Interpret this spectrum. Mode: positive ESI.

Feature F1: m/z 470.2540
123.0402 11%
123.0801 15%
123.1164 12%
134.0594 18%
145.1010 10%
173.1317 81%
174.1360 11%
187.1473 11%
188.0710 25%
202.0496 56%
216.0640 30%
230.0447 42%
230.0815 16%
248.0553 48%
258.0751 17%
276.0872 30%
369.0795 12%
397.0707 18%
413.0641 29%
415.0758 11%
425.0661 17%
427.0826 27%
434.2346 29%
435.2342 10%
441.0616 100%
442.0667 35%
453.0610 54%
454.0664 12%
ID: Small ions: 173.1317 C13H17+, 145.1010 C11H13+, 123.1164 C9H15+. No confident formula. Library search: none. Observed at 5.0 min.

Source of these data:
Species: Mycochaetophora gentianae
Mass spectrometer: impact HD
Preparation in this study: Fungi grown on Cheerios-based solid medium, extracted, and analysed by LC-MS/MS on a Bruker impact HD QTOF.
Material: fungal culture extract
Medium: Cheerios-based medium
Title: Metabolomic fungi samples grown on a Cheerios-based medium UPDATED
